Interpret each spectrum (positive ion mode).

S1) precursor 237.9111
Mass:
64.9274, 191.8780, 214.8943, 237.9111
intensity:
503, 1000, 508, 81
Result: Reads as inorganic or metal-containing ion. Confidence 0.80. RT 5.4 min.

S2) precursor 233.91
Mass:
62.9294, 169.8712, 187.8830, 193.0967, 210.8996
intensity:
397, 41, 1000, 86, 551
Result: Reads as inorganic or metal-containing ion. Confidence 0.80. RT 5.5 min.

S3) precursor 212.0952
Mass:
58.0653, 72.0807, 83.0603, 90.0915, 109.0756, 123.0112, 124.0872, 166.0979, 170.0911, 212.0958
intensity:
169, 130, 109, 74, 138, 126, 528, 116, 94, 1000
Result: By mass alone: 124.0872 C6H10N3+, 109.0756 C6H9N2+, 90.0915 C4H12NO+, 83.0603 C4H7N2+, 72.0807 C4H10N+, 58.0653 C3H8N+. RT 5.6 min.

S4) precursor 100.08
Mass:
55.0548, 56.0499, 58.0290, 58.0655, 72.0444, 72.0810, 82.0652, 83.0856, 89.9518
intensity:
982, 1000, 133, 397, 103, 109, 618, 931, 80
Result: No annotation. RT 5.3 min.

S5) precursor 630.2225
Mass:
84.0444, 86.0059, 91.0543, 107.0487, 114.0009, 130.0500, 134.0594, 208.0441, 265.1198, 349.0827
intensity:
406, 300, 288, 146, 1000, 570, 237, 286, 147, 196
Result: By mass alone: 130.0500 C5H8NO3+, 107.0487 C7H7O+, 91.0543 C7H7+, 84.0444 C4H6NO+. Possible markers: 91.0543 (benzyl or tropylium), 84.0444 (glutamate or glutamine fragment). RT 5.4 min.

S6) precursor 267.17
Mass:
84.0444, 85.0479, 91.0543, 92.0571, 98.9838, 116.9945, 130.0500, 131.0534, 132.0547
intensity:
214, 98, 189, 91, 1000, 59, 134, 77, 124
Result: By mass alone: 130.0500 C5H8NO3+, 91.0543 C7H7+, 84.0444 C4H6NO+. Possible markers: 91.0543 (benzyl or tropylium), 84.0444 (glutamate or glutamine fragment). RT 5.3 min.

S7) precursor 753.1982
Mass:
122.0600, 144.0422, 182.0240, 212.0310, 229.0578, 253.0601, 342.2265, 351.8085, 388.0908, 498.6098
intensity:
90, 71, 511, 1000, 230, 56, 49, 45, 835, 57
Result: By mass alone: 122.0600 C7H8NO+. RT 5.5 min.

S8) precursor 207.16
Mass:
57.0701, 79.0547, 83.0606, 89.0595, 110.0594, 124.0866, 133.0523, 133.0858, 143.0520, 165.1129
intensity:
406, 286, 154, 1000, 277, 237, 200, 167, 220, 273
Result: By mass alone: 133.0858 C6H13O3+, 124.0866 C6H10N3+, 89.0595 C4H9O2+, 83.0606 C4H7N2+, 57.0701 C4H9+. Possible markers: 133.0858 (polyethylene glycol unit), 89.0595 (polyethylene glycol unit). RT 5.4 min.

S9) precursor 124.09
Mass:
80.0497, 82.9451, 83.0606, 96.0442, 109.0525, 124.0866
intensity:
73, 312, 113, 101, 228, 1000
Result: No confident match or formula. RT 5.4 min.

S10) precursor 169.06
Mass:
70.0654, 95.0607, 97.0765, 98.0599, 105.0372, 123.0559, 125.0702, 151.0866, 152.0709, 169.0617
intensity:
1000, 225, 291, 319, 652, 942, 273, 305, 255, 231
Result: By mass alone: 123.0559 C6H7N2O+, 98.0599 C5H8NO+, 97.0765 C5H9N2+, 95.0607 C5H7N2+, 70.0654 C4H8N+. Possible markers: 70.0654 (proline immonium). RT 5.4 min.

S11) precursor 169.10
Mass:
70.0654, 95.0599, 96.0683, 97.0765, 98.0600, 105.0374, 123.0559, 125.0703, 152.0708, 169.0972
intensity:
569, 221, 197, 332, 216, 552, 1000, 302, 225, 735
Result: Unknown. RT 5.6 min.

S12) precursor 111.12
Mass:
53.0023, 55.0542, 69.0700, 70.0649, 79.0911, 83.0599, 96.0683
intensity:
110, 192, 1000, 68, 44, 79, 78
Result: Unknown. RT 5.2 min.

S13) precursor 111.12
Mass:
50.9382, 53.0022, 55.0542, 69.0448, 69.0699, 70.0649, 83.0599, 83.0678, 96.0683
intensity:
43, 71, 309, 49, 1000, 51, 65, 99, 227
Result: No annotation. RT 5.5 min.

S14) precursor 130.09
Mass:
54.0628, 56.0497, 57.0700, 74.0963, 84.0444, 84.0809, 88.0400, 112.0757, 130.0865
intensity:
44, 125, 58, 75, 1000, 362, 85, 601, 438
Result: Not annotated. RT 5.3 min.

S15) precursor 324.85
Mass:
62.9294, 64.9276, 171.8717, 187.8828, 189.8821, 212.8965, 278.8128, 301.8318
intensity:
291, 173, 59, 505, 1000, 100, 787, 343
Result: Reads as inorganic or metal-containing ion. Confidence 0.80. RT 5.3 min.

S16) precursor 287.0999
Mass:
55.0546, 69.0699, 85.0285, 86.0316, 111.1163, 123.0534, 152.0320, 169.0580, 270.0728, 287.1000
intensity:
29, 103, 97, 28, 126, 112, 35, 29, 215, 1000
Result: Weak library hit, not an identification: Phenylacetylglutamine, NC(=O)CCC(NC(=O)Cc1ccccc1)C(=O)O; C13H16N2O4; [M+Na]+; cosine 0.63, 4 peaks. By mass alone: 85.0285 C4H5O2+, 69.0699 C5H9+, 55.0546 C4H7+. RT 5.4 min.

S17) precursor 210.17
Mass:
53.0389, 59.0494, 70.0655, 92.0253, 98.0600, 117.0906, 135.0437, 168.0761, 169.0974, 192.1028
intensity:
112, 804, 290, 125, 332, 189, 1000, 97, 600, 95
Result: No annotation. RT 5.3 min.

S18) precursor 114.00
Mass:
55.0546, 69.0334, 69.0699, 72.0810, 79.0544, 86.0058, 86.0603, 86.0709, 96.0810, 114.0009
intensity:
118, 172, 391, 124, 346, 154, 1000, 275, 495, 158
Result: No annotation. RT 5.3 min.

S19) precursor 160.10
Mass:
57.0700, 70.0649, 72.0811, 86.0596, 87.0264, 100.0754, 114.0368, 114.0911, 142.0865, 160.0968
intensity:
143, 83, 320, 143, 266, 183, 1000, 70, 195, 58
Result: Unassigned. RT 5.2 min.

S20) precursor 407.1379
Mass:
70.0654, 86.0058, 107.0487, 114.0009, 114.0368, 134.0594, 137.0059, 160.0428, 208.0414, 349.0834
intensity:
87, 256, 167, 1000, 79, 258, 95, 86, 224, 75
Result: By mass alone: 107.0487 C7H7O+, 70.0654 C4H8N+. RT 5.6 min.

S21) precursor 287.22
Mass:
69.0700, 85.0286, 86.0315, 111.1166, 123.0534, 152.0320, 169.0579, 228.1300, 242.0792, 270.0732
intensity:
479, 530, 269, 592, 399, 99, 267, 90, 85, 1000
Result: By mass alone: 111.1166 C8H15+, 85.0286 C4H5O2+, 69.0700 C5H9+. RT 5.2 min.

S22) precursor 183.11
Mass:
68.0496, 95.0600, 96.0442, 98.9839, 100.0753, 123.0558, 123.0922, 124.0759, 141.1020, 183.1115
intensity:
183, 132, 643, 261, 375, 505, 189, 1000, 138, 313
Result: By mass alone: 141.1020 C7H13N2O+, 123.0558 C6H7N2O+, 100.0753 C5H10NO+. RT 5.4 min.

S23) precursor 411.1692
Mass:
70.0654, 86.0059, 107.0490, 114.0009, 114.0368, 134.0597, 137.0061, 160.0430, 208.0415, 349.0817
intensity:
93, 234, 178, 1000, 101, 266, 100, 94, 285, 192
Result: By mass alone: 134.0597 C8H8NO+, 107.0490 C7H7O+, 70.0654 C4H8N+. RT 5.5 min.

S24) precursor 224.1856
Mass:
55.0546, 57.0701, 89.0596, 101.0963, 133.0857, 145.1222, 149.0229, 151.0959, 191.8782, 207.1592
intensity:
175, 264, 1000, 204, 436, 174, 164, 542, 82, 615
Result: No annotation. RT 5.3 min.

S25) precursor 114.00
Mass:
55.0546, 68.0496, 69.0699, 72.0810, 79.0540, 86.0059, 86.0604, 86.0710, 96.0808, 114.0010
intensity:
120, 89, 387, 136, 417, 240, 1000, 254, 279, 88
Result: Unassigned. RT 5.6 min.

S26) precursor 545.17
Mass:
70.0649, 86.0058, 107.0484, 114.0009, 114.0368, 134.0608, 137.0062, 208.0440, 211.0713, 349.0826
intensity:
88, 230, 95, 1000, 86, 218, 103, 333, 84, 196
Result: By mass alone: 70.0649 C4H8N+. RT 5.5 min.

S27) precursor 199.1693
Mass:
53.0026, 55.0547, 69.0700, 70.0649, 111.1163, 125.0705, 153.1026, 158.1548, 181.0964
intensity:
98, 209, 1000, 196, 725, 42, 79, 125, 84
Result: By mass alone: 111.1163 C8H15+, 69.0700 C5H9+, 55.0547 C4H7+. RT 5.3 min.

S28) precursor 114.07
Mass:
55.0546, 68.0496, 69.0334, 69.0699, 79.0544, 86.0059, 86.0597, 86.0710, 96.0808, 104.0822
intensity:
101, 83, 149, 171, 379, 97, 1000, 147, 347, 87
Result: Unknown. RT 5.6 min.

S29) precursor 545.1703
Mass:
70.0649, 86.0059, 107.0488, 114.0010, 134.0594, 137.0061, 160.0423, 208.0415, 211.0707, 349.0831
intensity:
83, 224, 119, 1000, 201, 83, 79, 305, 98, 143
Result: By mass alone: 107.0488 C7H7O+, 70.0649 C4H8N+. RT 5.2 min.

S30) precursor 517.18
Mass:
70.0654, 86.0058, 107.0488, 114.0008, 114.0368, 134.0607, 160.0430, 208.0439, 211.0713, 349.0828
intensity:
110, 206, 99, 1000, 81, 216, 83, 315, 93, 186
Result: By mass alone: 107.0488 C7H7O+, 70.0654 C4H8N+. RT 5.2 min.

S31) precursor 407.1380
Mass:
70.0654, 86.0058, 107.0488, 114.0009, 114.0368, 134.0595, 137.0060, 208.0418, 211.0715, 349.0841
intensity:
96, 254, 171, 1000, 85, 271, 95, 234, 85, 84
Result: By mass alone: 107.0488 C7H7O+, 70.0654 C4H8N+. RT 5.3 min.

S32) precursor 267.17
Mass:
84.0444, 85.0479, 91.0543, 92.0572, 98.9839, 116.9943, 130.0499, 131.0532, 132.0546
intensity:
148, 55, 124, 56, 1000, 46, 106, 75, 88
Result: By mass alone: 130.0499 C5H8NO3+, 91.0543 C7H7+, 84.0444 C4H6NO+. RT 5.6 min.

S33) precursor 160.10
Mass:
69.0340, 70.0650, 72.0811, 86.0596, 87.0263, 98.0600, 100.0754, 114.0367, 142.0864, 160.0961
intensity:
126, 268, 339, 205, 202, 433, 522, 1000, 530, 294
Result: No annotation. RT 5.5 min.

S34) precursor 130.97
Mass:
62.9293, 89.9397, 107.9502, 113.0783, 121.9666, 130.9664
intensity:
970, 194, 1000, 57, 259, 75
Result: Reads as inorganic or metal-containing ion. Confidence 0.80. RT 5.5 min.

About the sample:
Sample origin: Homo sapiens
Acquired on: Q Exactive
Study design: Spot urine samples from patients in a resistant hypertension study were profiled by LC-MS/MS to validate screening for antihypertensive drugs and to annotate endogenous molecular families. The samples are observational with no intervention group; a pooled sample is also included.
Method: pHILIC, Q Exactive, positive mode MS/MS
Clinical group: resistant hypertension patients
Material: urine
Extract: chloroform/methanol/water (1:3:1)
Smoking: ExSmoker
Project: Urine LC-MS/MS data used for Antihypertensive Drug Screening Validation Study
